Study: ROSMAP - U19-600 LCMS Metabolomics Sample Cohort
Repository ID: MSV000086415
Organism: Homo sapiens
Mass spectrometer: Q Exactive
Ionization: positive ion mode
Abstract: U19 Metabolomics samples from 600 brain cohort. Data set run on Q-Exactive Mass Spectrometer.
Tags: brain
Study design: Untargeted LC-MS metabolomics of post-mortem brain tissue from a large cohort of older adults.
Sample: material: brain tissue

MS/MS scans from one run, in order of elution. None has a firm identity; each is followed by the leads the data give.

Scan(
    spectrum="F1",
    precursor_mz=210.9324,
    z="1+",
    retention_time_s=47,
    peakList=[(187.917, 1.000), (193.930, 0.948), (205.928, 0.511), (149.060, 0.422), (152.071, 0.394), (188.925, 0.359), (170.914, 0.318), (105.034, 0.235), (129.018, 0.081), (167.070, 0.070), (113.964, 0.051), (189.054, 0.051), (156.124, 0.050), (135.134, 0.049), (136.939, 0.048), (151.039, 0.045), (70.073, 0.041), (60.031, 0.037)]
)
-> Likely inorganic or metal-containing ion.

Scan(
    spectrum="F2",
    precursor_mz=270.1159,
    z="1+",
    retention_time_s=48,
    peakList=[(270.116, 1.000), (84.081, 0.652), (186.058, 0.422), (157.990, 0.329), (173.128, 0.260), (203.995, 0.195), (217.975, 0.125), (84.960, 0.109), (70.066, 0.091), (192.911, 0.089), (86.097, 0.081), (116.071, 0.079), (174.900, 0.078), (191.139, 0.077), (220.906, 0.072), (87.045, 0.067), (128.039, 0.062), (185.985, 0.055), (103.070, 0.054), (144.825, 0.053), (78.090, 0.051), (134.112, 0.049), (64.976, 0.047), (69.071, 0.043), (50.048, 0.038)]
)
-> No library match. No formula scored well. Fragments with one fitting formula: 116.071 C5H10NO2+, 87.045 C4H7O2+, 86.097 C5H12N+, 84.081 C5H10N+.

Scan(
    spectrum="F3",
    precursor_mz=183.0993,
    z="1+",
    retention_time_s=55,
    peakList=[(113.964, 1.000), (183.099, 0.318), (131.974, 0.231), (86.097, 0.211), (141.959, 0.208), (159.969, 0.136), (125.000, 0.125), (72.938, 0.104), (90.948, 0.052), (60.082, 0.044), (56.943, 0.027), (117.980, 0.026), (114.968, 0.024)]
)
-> Likely inorganic or metal-containing ion.

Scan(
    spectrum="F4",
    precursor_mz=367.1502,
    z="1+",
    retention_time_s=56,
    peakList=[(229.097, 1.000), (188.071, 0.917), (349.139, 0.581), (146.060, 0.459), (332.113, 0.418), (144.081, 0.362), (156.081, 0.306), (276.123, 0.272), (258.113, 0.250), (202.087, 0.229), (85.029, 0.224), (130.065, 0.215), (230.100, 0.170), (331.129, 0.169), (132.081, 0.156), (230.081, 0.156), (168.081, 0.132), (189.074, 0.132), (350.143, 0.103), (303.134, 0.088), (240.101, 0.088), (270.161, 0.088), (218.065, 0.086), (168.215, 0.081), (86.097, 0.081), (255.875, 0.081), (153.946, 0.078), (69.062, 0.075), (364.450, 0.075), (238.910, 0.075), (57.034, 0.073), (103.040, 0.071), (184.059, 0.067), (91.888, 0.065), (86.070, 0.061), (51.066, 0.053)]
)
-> Likely 1-beta-D-Glucopyranosyl-L-tryptophan, NC(Cc1cn(C2OC(CO)C(O)C(O)C2O)c2ccccc12)C(=O)O or a close isomer (C17H22N2O7, [M+H]+).
Structure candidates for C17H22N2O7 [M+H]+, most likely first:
  Tryptophan 2-C-mannoside, NC(Cc1c(C2OC(CO)C(O)C(O)C2O)[nH]c2ccccc12)C(=O)O: 0.30
  1-beta-D-Glucopyranosyl-L-tryptophan, NC(Cc1cn(C2OC(CO)C(O)C(O)C2O)c2ccccc12)C(=O)O: 0.22
  O=C(O)C1Cc2c([nH]c3ccccc23)C(C(O)C(O)C(O)C(O)CO)N1: 0.03
  other: 0.45
Peaks:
  m/z 57.034 C3H5O+
  m/z 85.029 C4H5O2+
  m/z 86.097 C5H12N+
  m/z 103.040 C4H7O3+
  m/z 130.065 C9H8N+
  m/z 132.081 C9H10N+
  m/z 144.081 C10H10N+
  m/z 146.060 C9H8NO+
  m/z 156.081 C11H10N+
  m/z 168.081 C12H10N+
  m/z 188.071 C11H10NO2+
  m/z 202.087 C12H12NO2+
  m/z 229.097 C13H13N2O2+
  m/z 230.081 C13H12NO3+
  m/z 258.113 C15H16NO3+
  m/z 276.123 C15H18NO4+ loss of C2H5NO3
  m/z 303.134 C16H19N2O4+ loss of CH2O2 + H2O
  m/z 331.129 C17H19N2O5+ loss of 2 H2O

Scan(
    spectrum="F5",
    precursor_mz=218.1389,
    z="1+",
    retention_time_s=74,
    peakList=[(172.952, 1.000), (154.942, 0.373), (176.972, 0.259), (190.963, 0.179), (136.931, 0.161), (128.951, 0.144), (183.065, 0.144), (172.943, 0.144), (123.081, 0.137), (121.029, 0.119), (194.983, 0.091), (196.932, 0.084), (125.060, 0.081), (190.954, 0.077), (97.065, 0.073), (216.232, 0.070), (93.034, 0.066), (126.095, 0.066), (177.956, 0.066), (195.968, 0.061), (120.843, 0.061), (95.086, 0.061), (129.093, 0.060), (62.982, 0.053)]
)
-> C10H20NO4+; most likely C10H16O4 as [M+NH4]+. No structure assigned. Much of the strong signal is not assigned to this ion.

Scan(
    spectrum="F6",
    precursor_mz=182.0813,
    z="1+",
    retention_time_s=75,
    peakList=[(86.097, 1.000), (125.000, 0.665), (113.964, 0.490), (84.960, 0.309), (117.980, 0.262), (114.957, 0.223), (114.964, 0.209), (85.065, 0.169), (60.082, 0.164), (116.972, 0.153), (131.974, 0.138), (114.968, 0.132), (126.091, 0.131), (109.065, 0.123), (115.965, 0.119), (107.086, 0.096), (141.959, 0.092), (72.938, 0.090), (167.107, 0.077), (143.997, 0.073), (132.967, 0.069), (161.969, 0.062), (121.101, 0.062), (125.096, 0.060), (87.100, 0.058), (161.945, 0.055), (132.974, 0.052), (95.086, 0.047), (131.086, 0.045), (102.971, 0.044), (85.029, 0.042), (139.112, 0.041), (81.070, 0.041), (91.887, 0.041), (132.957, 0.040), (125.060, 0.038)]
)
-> Best ion formula, uncertain: C9H12NO3+. Much of the strong signal is not assigned to this ion.

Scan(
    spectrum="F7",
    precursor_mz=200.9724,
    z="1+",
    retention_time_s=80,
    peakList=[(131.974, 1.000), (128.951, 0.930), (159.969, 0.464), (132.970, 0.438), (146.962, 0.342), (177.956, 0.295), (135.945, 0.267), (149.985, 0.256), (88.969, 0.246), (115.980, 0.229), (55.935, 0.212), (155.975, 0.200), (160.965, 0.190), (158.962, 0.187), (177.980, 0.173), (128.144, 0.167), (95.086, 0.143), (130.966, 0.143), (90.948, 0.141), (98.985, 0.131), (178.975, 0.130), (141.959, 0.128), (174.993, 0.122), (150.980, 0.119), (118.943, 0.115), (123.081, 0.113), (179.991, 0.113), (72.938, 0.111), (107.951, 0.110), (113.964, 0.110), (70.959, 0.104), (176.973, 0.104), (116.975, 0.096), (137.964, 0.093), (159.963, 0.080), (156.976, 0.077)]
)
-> Probably not a sample metabolite as such: iron adduct ion, FeC5H7NO4+.

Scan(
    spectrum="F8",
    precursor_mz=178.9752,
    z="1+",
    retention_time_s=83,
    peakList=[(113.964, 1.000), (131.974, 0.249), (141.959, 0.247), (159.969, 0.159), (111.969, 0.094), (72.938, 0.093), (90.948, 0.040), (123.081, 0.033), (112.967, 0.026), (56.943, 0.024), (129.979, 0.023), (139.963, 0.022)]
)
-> Likely inorganic or metal-containing ion.
